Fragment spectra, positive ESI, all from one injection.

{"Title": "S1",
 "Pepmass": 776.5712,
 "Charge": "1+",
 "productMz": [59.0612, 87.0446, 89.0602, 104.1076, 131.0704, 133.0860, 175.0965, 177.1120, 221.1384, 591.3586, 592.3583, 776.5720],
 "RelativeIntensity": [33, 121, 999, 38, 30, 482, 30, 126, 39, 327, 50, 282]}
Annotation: Peaks explained: 591.3586 C26H55O14+, 177.1120 C8H17O4+, 133.0860 C6H13O3+, 89.0602 C4H9O2+. Ion formula probably C38H82NO14+. Class: Organooxygen compounds. Elutes at 1.4 min.
Possible structures for C38H78O14 [M+NH4]+ (probability): CCCCCCCCCCCCOCCOCCOCCOCCOCCOCCOCCOCCOCCOCCOCCOCCOCCO (0.42) | none of these (0.58)

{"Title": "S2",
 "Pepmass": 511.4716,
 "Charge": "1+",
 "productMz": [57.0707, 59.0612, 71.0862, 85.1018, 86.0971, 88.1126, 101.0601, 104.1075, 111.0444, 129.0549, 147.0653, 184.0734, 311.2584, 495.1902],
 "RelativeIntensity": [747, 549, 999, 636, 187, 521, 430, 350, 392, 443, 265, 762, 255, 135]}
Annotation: Fragments with one fitting formula: 104.1075 C5H14NO+, 88.1126 C5H14N+, 86.0971 C5H12N+, 85.1018 C6H13+, 71.0862 C5H11+, 59.0612 C2H7N2+, 57.0707 C4H9+. Often a marker: 104.1075 (choline); isomers are possible. Elutes at 1.4 min.

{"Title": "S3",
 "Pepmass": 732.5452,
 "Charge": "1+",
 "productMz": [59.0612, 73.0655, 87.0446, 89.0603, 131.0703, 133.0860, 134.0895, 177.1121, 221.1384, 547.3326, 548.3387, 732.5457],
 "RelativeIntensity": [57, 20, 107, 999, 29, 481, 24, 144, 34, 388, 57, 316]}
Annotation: Fragment formulas: 547.3326 C24H51O13+, 177.1121 C8H17O4+, 133.0860 C6H13O3+, 89.0603 C4H9O2+. Tentatively CCCCCCCCCCCCOCCOCCOCCOCCOCCOCCOCCOCCOCCOCCOCCOCCO or a related isomer (C36H74O13, [M+NH4]+). Elutes at 1.4 min.
Possible structures for C36H74O13 [M+NH4]+ (probability): CCCCCCCCCCCCOCCOCCOCCOCCOCCOCCOCCOCCOCCOCCOCCOCCO (0.56) | CCCCCCCCCCCCC(O)COCCOCCOCCOCCOCCOCCOCCOCCOCCOCCOCCO (0.03) | none of these (0.41)

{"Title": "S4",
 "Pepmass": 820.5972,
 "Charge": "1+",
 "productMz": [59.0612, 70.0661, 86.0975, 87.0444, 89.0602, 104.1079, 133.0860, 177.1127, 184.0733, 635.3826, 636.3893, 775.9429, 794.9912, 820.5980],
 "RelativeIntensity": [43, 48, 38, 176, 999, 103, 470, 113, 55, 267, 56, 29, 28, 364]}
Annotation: Fragments: 133.0860 C6H13O3+, 89.0602 C4H9O2+. Ion formula probably C40H86NO15+. Elutes at 1.4 min.
Possible structures for C40H82O15 [M+NH4]+ (probability): CCCCCCCCCCCCOCCOCCOCCOCCOCCOCCOCCOCCOCCOCCOCCOCCOCCOCCO (0.33) | none of these (0.67)

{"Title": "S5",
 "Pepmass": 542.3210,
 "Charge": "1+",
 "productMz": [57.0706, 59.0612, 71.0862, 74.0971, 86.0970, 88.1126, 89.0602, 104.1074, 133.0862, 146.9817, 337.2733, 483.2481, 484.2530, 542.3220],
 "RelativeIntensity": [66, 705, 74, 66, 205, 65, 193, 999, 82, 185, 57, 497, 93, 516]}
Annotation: Peaks explained: 483.2481 C23H41NaO7P+, 146.9817 C2H5NaO4P+, 104.1074 C5H14NO+, 86.0970 C5H12N+. Ion C26H50NNaO7P+, likely [M+Na]+ of C26H50NO7P; structure open. Class: Glycerophospholipids. Elutes at 1.4 min.

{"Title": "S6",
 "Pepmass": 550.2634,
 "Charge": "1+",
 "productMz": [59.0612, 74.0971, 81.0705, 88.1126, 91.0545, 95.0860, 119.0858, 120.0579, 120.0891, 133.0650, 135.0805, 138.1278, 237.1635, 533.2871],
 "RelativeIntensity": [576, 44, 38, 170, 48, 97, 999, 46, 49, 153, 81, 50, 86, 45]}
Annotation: Ion formula probably C24H36N7O8+. This spectrum alone may not be enough to confirm it. Elutes at 1.4 min.
Possible structures for C24H35N7O8 [M+H]+ (probability): NC(=O)CCC(N)C(=O)NC(CCC(N)=O)C(=O)NC(CCC(N)=O)C(=O)NC(Cc1ccccc1)C(=O)O (in silico) (0.10) | none of these (0.90)

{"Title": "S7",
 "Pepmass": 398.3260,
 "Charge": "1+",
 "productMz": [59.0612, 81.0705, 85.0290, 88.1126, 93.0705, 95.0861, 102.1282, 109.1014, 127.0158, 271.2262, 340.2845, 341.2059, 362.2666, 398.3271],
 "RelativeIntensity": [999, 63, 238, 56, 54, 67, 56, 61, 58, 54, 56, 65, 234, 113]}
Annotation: Ion formula C23H44NO4+; adduct and structure open. This scan alone may not settle the call. Some main peaks are unassigned, so the spectrum may be mixed. Elutes at 1.4 min.

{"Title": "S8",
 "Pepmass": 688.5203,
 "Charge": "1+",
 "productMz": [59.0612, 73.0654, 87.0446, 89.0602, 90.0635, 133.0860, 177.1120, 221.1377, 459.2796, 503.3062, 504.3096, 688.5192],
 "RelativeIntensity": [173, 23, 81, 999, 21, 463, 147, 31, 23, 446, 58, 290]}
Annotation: Fragments: 503.3062 C22H47O12+, 177.1120 C8H17O4+, 133.0860 C6H13O3+, 89.0602 C4H9O2+. Ion C34H74NO12+, likely [M+NH4]+ of C34H70O12; structure open. Class: Organooxygen compounds. Elutes at 1.4 min.
Possible structures for C34H70O12 [M+NH4]+ (probability): CCCCCCCCCCCCOCCOCCOCCOCCOCCOCCOCCOCCOCCOCCOCCO (0.36) | CCCCCCCCCCC(C)OCCOCCOCCOCCOCCOCCOCCOCCOCCOCCOCCO (in silico) (0.04) | none of these (0.60)

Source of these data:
Sample origin: Homo sapiens
Preparation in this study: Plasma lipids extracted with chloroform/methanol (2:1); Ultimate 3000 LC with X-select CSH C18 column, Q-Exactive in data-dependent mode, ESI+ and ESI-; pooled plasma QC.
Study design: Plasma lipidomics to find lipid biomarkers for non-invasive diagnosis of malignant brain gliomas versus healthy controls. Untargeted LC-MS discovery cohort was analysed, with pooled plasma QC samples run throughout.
Extract: chloroform/methanol (2:1)
Material: plasma
Study: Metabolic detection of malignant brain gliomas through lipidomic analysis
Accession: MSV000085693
